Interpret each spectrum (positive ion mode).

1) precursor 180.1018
120.0442 0.064 C7H6NO+
137.0470 0.285 C7H7NO2+•
152.0705 0.907 C8H10NO2+
165.0783 0.246 C9H11NO2+•
180.1017 1.000 precursor
Call: [M+H]+ of C10H13NO2; best candidate, uncertain: ethyl 4-(methylamino)benzoate, CCOC(=O)c1ccc(NC)cc1. Class: Benzene and substituted derivatives. Confidence 0.54. Eluted at 3.6 min.
Ranked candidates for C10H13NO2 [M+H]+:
  ethyl 4-(methylamino)benzoate, CCOC(=O)c1ccc(NC)cc1 54%
  something else 46%

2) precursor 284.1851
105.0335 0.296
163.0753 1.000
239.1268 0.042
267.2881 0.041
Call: Tentative composition C15H26NO4+. Much of the strong signal is not assigned to this ion. Eluted at 3.4 min.

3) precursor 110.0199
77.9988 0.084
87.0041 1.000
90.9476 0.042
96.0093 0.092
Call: Reads as magnesium adduct ion (MgC2H4N3O+). Confidence 0.92. Eluted at 3.5 min.

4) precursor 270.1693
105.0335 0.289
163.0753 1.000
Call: Composition C14H24NO4+; not identified further. This scan alone may not settle the call. Much of the strong signal is not assigned to this ion. Eluted at 3.4 min.

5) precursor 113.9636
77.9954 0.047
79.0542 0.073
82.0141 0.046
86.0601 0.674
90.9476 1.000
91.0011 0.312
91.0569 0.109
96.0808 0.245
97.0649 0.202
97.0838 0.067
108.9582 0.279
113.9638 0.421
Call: Formula: undetermined. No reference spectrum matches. Eluted at 3.5 min.

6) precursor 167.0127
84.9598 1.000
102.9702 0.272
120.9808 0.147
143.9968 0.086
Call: Reads as inorganic or metal-containing ion. Confidence 0.80. Eluted at 3.4 min.

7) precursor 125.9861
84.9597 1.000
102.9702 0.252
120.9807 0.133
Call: Reads as calcium adduct ion (CaC3H4NO2+). Confidence 0.65. Eluted at 3.4 min.

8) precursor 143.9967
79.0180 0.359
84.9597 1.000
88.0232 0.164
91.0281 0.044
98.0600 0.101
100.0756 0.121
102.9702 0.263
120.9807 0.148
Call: Reads as calcium adduct ion (CaC3H6NO3+). Confidence 0.58. Eluted at 3.6 min.

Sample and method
Sample origin: Homo sapiens
Instrument: Q Exactive
Method: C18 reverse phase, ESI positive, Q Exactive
Extract: methanol-water (1:1)
Material: tooth powder
Clinical group: no disease reported
Title: phase2 1000 teeth
